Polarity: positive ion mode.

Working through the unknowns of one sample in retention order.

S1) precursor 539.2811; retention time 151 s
56.050 ... 5 C3H6N+
70.065 ... 100 C4H8N+
72.081 ... 26 C4H10N+
74.060 ... 5 C3H8NO+
84.045 ... 6 C4H6NO+
84.081 ... 30 C5H10N+
86.096 ... 55 C5H12N+
87.055 ... 5 C3H7N2O+
101.071 ... 5 C4H9N2O+
101.121 ... 4
102.055 ... 6 C4H8NO2+
110.071 ... 16 C5H8N3+
120.081 ... 7 C8H10N+
129.102 ... 29 C6H13N2O+
136.076 ... 10 C8H10NO+
147.113 ... 6 C6H15N2O2+
169.097 ... 4 C8H13N2O2+
169.134 ... 5 C9H17N2O+
173.053 ... 4
183.148 ... 5
186.844 ... 4
222.087 ... 4 C10H12N3O3+
269.961 ... 4
293.157 ... 29 C9H21N6O5+
339.163 ... 6 C10H23N6O7+
379.444 ... 5
408.186 ... 8 C16H27N5NaO6+
426.195 ... 52 C16H29N5NaO7+
521.275 ... 5
522.251 ... 6
539.279 ... 86 precursor
What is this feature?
Best ion formula, uncertain: C22H40N6NaO8+. Another ion of the same compound would help confirm this.

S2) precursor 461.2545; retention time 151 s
56.050 ... 2
60.045 ... 5 C2H6NO+
60.056 ... 3
70.065 ... 65 C4H8N+
72.081 ... 33 C4H10N+
74.060 ... 3
84.045 ... 10 C4H6NO+
84.081 ... 19 C5H10N+
86.096 ... 100 C5H12N+
87.056 ... 2
87.100 ... 2
88.039 ... 2
98.060 ... 3
102.055 ... 9 C4H8NO2+
104.053 ... 3
110.071 ... 10 C5H8N3+
112.087 ... 2
115.087 ... 3
116.071 ... 9 C5H10NO2+
120.081 ... 11 C8H10N+
129.102 ... 17 C6H13N2O+
136.076 ... 4 C8H10NO+
143.118 ... 2
146.064 ... 4 C6H12NOS+
156.113 ... 12 C7H14N3O+
158.093 ... 11 C6H12N3O2+
173.129 ... 5 C8H17N2O2+
175.119 ... 23 C6H15N4O2+
183.150 ... 2
201.124 ... 4 C9H17N2O3+
215.139 ... 2
233.148 ... 2
254.149 ... 3
271.175 ... 4
283.171 ... 2
461.254 ... 56 precursor
Which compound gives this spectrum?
C19H37N6O5S+; most likely C19H36N6O5S as [M+H]+. No structure assigned. A better scan would help confirm this.

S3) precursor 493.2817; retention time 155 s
55.055 ... 4 C4H7+
56.050 ... 5 C3H6N+
60.045 ... 6 C2H6NO+
70.065 ... 84 C4H8N+
72.081 ... 53 C4H10N+
84.044 ... 27 C4H6NO+
84.081 ... 33 C5H10N+
86.097 ... 61 C5H12N+
98.097 ... 25 C6H12N+
100.076 ... 14 C5H10NO+
102.055 ... 13 C4H8NO2+
110.071 ... 30 C5H8N3+
112.112 ... 7 C7H14N+
115.087 ... 4 C5H11N2O+
116.070 ... 5 C5H10NO2+
119.049 ... 27 C8H7O+
120.057 ... 13 C6H6N3+
120.081 ... 18 C8H10N+
129.102 ... 26 C6H13N2O+
130.050 ... 14 C5H8NO3+
130.086 ... 5 C6H12NO2+
136.076 ... 52 C8H10NO+
137.079 ... 6
148.061 ... 21 C5H10NO4+
155.118 ... 45 C8H15N2O+
169.134 ... 6 C9H17N2O+
187.108 ... 14 C8H15N2O3+
212.176 ... 6 C11H22N3O+
214.192 ... 7 C11H24N3O+
229.203 ... 17 C11H25N4O+
238.119 ... 4 C11H16N3O3+
251.070 ... 22 C16H11O3+
265.086 ... 65 C17H13O3+
322.143 ... 4
464.257 ... 13 C27H34N3O4+
493.282 ... 100 precursor
Best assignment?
Best ion formula, uncertain: C28H37N4O4+.
Ranked candidates for C28H36N4O4 [M+H]+: O=C1C2c3cc(ccc3OC2c2ccc(O)cc2)C2CC(O)=NCCCN1CCCCNCCCN2 (21%); not listed (79%)

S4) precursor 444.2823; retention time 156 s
55.055 ... 3
60.045 ... 3
70.065 ... 50 C4H8N+
72.081 ... 100 C4H10N+
84.045 ... 15 C4H6NO+
84.081 ... 21 C5H10N+
86.097 ... 87 C5H12N+
88.040 ... 4
101.071 ... 3
102.055 ... 7 C4H8NO2+
110.071 ... 12 C5H8N3+
116.071 ... 9 C5H10NO2+
120.081 ... 8 C8H10N+
129.103 ... 22 C6H13N2O+
130.086 ... 3
132.102 ... 11 C6H14NO2+
136.076 ... 8 C8H10NO+
143.082 ... 4
143.118 ... 8 C7H15N2O+
157.134 ... 3
169.097 ... 3
171.113 ... 10 C8H15N2O2+
173.092 ... 3
173.128 ... 3
183.076 ... 3
187.108 ... 8 C8H15N2O3+
197.128 ... 9 C10H17N2O2+
201.124 ... 4
203.140 ... 8 C9H19N2O3+
215.103 ... 4
215.139 ... 4
217.155 ... 4
229.118 ... 10 C10H17N2O4+
242.150 ... 22 C11H20N3O3+
243.135 ... 6
313.190 ... 3
Annotation?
Best ion formula, uncertain: C20H38N5O6+.

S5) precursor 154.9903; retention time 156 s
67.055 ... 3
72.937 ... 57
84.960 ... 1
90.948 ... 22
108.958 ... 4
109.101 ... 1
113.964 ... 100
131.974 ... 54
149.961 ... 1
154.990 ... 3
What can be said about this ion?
Likely inorganic or metal-containing ion.

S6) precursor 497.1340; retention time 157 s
58.995 ... 3
70.065 ... 32 C4H8N+
72.081 ... 10 C4H10N+
74.060 ... 3
76.022 ... 93 C2H6NS+
84.045 ... 12 C4H6NO+
84.081 ... 8 C5H10N+
86.097 ... 18 C5H12N+
102.055 ... 3
110.072 ... 3
120.081 ... 6 C8H10N+
129.103 ... 9 C6H13N2O+
130.050 ... 99 C5H8NO3+
142.033 ... 10 C6H8NOS+
143.028 ... 6 C5H7N2OS+
144.011 ... 3
148.039 ... 50 C8H6NO2+
155.081 ... 5 C7H11N2O2+
162.022 ... 15 C5H8NO3S+
162.037 ... 3
170.027 ... 6 C7H8NO2S+
172.060 ... 44 C7H10NO4+
179.049 ... 26
179.081 ... 3
183.059 ... 2
189.033 ... 39
229.064 ... 16
245.059 ... 3
247.075 ... 37 C9H15N2O4S+
257.060 ... 3
275.069 ... 100
275.097 ... 4 C13H15N4OS+
276.073 ... 7
282.092 ... 3
350.102 ... 10 C12H20N3O7S+
378.111 ... 3
Identity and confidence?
C20H25N4O9S+; most likely C20H24N4O9S as [M+H]+. No structure assigned.
Ranked candidates for C20H24N4O9S [M+H]+: CC(=O)NC(CCC(=O)NC(CSC(=O)c1ccccc1NC=O)C(=O)NCC(=O)O)C(=O)O (in silico) (17%); not listed (83%)

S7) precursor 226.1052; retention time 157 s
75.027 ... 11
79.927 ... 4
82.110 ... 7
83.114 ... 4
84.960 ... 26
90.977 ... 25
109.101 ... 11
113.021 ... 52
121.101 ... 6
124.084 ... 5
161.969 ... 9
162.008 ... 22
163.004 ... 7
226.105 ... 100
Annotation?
Best ion formula, uncertain: C9H17NNaO4+.

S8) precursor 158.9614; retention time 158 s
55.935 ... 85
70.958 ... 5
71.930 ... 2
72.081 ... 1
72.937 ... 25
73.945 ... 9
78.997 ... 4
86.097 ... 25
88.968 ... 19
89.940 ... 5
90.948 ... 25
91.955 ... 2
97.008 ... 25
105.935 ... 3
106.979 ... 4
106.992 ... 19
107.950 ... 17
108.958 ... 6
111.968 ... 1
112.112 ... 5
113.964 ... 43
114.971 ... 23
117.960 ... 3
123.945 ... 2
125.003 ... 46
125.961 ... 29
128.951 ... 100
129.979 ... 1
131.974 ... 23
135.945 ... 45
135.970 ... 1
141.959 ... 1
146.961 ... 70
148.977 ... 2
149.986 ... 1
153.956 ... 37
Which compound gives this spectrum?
Likely inorganic or metal-containing ion.

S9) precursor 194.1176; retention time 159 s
58.066 ... 15 C3H8N+
89.060 ... 3
107.049 ... 3 C7H7O+
135.044 ... 56 C8H7O2+
136.048 ... 2
194.118 ... 100 precursor
Which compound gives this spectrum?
Tentatively (4-carboxyphenyl)methyl-trimethylazanium, C[N+](C)(C)Cc1ccc(C(=O)O)cc1 (C11H16NO2, [M]+).
Ranked candidates for C11H16NO2 [M]+: (4-carboxyphenyl)methyl-trimethylazanium, C[N+](C)(C)Cc1ccc(C(=O)O)cc1 (58%); (3-carboxyphenyl)methyl-trimethylazanium, C[N+](C)(C)Cc1cccc(C(=O)O)c1 (6%); not listed (36%)

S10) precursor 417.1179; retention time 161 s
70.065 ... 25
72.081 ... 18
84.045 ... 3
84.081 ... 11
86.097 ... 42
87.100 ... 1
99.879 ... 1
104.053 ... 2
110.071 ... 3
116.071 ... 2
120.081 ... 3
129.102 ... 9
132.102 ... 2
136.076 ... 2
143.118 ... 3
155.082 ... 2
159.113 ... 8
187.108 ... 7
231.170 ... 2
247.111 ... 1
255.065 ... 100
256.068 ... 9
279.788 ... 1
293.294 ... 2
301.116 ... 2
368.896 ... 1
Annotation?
Mass differences fit C6H10O5 to 255.065. Small ions: 159.113 C7H15N2O2+, 129.102 C6H13N2O+, 86.097 C5H12N+, 84.081 C5H10N+, 72.081 C4H10N+, 70.065 C4H8N+. Often a marker: 86.097 (leucine or isoleucine immonium), 70.065 (proline immonium); isomers are possible.

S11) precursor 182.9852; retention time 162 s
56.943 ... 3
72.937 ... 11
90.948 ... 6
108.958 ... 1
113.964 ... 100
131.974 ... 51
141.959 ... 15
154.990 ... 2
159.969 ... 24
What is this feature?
Likely inorganic or metal-containing ion.

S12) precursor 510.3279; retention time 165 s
56.050 ... 3
60.045 ... 9 C2H6NO+
66.030 ... 2
70.065 ... 96 C4H8N+
71.069 ... 2
72.081 ... 36 C4H10N+
73.059 ... 2
84.045 ... 10 C4H6NO+
84.081 ... 27 C5H10N+
86.097 ... 41 C5H12N+
87.055 ... 3
101.071 ... 3
102.055 ... 4
104.053 ... 3
110.071 ... 10 C5H8N3+
116.071 ... 34 C5H10NO2+
120.081 ... 25 C8H10N+
129.102 ... 19 C6H13N2O+
130.050 ... 3
131.082 ... 9 C5H11N2O2+
147.077 ... 3
155.081 ... 3
159.077 ... 3
169.134 ... 100 C9H17N2O+
170.137 ... 3
171.149 ... 16 C9H19N2O+
173.129 ... 2
197.128 ... 93 C10H17N2O2+
198.130 ... 2
199.145 ... 16 C10H19N2O2+
201.124 ... 2
296.197 ... 14 C15H26N3O3+
312.192 ... 23 C15H26N3O4+
395.265 ... 3
Best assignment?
Likely CC(C)C(N)C(=O)NC(C(=O)N1CCCC1C(=O)NC(C(=O)N1CCCC1C(=O)O)C(C)C)C(C)C or a close isomer (C25H43N5O6, [M+H]+). Likely class: Polypeptides.
Ranked candidates for C25H43N5O6 [M+H]+: CC(C)C(N)C(=O)NC(C(=O)N1CCCC1C(=O)NC(C(=O)N1CCCC1C(=O)O)C(C)C)C(C)C (71%); not listed (29%)

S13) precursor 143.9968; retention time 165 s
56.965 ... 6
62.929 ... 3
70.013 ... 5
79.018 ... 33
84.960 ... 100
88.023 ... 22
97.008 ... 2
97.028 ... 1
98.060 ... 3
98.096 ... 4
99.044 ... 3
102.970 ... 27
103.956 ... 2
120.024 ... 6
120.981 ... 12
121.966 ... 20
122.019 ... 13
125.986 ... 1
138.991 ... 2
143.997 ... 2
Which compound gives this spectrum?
Likely inorganic or metal-containing ion. A better scan would help confirm this.

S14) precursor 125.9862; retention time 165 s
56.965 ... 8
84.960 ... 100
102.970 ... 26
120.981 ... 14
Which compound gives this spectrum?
Likely calcium adduct ion: CaC3H4NO2+.

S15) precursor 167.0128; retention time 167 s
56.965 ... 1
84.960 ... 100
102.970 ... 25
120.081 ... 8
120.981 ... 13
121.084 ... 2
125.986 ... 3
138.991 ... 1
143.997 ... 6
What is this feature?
Likely inorganic or metal-containing ion.
